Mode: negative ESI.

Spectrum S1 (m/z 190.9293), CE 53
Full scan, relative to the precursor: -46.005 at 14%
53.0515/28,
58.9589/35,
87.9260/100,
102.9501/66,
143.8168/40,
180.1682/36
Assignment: Likely inorganic or metal-containing ion. It comes off at 746 s.

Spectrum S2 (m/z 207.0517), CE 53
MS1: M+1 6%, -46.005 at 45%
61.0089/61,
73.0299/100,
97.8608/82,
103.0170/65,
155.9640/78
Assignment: Best ion formula, uncertain: C7H11O7-. This scan alone may not settle the call. Some main peaks are unassigned, so the spectrum may be mixed. It comes off at 742 s.

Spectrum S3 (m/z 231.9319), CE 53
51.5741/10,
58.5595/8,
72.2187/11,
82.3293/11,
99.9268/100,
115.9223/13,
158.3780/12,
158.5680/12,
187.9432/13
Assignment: Likely inorganic or metal-containing ion. It comes off at 751 s.

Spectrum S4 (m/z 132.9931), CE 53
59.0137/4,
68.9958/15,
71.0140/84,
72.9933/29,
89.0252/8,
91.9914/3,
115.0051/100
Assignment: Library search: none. No formula scored well. Small ions: 71.0140 C3H3O2-. The spectrum may be mixed. It comes off at 749 s.

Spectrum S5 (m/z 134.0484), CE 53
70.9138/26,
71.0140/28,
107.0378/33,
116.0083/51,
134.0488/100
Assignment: Best ion formula, uncertain: C3H9N3OP-. Possibly formed in the source. The spectrum may be mixed. It comes off at 748 s.

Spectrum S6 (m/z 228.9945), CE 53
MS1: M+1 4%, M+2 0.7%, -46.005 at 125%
68.9959/100 "CF3-",
112.9871/29,
182.9896/7 "C3HF6O2- (CH2O2 lost)"
Assignment: Best ion formula, uncertain: C4H3F6O4-. It comes off at 742 s.

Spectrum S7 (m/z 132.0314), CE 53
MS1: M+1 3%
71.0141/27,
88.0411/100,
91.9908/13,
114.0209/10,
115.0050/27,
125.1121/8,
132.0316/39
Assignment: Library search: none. No formula scored well. Neutral losses: NH3 to 115.0050, CO2 to 88.0411. Small ions: 71.0141 C3H3O2-. It comes off at 748 s.

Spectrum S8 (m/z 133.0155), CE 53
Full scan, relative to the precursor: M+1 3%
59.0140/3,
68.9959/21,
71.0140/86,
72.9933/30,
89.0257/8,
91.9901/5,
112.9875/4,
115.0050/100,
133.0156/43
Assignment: Best ion formula, uncertain: C5HN4O-. This scan alone may not settle the call. It comes off at 738 s.

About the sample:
Instrument: Thermo Q Exactive Orbitrap
Run details: run type: pooled QC; chromatography: HILIC; Merck SeQuant ZIC-HILIC (150 x 2.1 mm, 5 µm); treatment group: Quality Control; sample source: Quality Control
Title: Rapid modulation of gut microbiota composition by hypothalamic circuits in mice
